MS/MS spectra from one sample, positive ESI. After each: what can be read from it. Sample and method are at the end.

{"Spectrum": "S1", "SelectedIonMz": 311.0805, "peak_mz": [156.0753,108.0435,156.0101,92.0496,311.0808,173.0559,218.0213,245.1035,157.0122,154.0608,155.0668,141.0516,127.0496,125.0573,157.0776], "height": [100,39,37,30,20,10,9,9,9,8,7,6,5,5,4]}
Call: [M+H]+ of C12H14N4O4S, probably Sulfadimethoxine, COc1cc(NS(=O)(=O)c2ccc(N)cc2)nc(OC)n1. tR 3.6 min.
Candidates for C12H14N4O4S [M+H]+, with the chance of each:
- 0.79 Sulfadimethoxine, COc1cc(NS(=O)(=O)c2ccc(N)cc2)nc(OC)n1
- 0.09 sulphamoprine, COc1cc(OC)nc(NS(=O)(=O)c2ccc(N)cc2)n1
- 0.05 Sulfadoxine, COc1ncnc(NS(=O)(=O)c2ccc(N)cc2)c1OC
- 0.07 not listed
Peak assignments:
- m/z 92.0496 C6H6N+ (*c1ccc(N)cc1)
- m/z 108.0435 C6H6NO+
- m/z 127.0496 C5H7N2O2+
- m/z 154.0608 C6H8N3O2+ (*Nc1cc(OC)nc(OC)n1)
- m/z 156.0101 C6H6NO2S+ (*S(=O)(=O)c1ccc(N)cc1)
- m/z 156.0753 C6H10N3O2+ (*Nc1cc(OC)nc(OC)n1)
- m/z 173.0559 C6H9N2O4+
- m/z 218.0213 C6H8N3O4S+ (*S(=O)(=O)Nc1cc(OC)nc(OC)n1)
- m/z 245.1035 C12H13N4O2+ (loss of H2O2S)
- m/z 311.0808 C12H15N4O4S+ (precursor)

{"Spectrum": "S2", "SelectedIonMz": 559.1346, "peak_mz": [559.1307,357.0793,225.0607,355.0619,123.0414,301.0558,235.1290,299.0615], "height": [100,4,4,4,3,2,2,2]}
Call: Reads as siloxane background ion. This scan alone may not settle the call. tR 8.2 min.

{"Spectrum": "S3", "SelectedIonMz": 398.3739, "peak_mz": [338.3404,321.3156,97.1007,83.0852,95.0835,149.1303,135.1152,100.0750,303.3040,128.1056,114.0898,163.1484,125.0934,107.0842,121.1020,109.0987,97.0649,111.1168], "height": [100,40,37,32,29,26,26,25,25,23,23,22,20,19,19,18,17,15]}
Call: Small ions: 163.1484 C12H19+, 121.1020 C9H13+, 111.1168 C8H15+, 97.1007 C7H13+, 83.0852 C6H11+. Ranked ion formulas (unconfirmed): C23H48N3O2+, score 0.21. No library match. tR 9.2 min.

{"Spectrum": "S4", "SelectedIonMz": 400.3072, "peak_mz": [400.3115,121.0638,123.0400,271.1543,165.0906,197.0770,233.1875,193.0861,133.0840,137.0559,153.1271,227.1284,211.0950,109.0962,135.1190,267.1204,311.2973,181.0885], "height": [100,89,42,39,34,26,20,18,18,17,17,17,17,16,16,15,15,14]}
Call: [M+NH4]+ of C22H38O5; best candidate, uncertain: Triton X-45(n=4), CC(C)(C)CC(C)(C)c1ccc(OCCOCCOCCOCCO)cc1. tR 10.2 min.
Candidates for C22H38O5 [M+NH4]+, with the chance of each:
- 0.63 Triton X-45(n=4), CC(C)(C)CC(C)(C)c1ccc(OCCOCCOCCOCCO)cc1
- 0.37 not listed
Peak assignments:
- m/z 121.0638 C8H9O+
- m/z 153.1271 C10H17O+
- m/z 165.0906 C10H13O2+
- m/z 193.0861 C11H13O3+
- m/z 211.0950 C11H15O4+
- m/z 227.1284 C12H19O4+
- m/z 271.1543 C14H23O5+

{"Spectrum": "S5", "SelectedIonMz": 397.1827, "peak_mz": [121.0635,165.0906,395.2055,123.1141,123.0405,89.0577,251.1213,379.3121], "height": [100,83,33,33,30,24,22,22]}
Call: [M+H]+ of C21H26F2O5; best candidate, uncertain: CC12C=CC(=O)C=C1C(F)CC1C3CCC(O)(C(=O)CO)C3(C)CC(O)C12F. tR 10.2 min.
Peak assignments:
- m/z 121.0635 C8H9O+

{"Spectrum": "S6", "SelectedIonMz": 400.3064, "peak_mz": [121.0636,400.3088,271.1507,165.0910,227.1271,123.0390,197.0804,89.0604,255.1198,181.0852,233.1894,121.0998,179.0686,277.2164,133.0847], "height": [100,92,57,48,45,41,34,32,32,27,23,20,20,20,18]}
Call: [M+NH4]+ of C22H38O5; best candidate, uncertain: Triton X-45(n=4), CC(C)(C)CC(C)(C)c1ccc(OCCOCCOCCOCCO)cc1. tR 10.7 min.
Candidates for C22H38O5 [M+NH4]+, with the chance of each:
- 0.65 Triton X-45(n=4), CC(C)(C)CC(C)(C)c1ccc(OCCOCCOCCOCCO)cc1
- 0.35 not listed
Peak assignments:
- m/z 121.0636 C8H9O+
- m/z 121.0998 C9H13+
- m/z 165.0910 C10H13O2+
- m/z 179.0686 C10H11O3+
- m/z 181.0852 C10H13O3+
- m/z 197.0804 C10H13O4+
- m/z 227.1271 C12H19O4+
- m/z 400.3088 C22H42NO5+ (precursor)

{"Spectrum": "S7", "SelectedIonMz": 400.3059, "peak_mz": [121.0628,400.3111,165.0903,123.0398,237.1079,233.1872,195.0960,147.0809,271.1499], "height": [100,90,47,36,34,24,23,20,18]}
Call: The ion is C22H42NO5+. This scan alone may not settle the call. tR 10.8 min.

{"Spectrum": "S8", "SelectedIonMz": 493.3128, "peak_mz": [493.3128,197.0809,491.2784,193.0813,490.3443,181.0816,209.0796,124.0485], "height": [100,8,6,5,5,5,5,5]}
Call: Best ion formula, uncertain: C26H46NaO7+. This scan alone may not settle the call. tR 10.8 min.
Peak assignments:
- m/z 181.0816 C8H14NaO3+
- m/z 193.0813 C9H14NaO3+
- m/z 197.0809 C10H13O4+
- m/z 493.3128 C26H46NaO7+ (precursor)

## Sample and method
MS platform: maXis
Study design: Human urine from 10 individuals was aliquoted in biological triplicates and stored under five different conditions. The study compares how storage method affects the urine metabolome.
Run type: blank
Study: Urine Storage Study 5.16.22
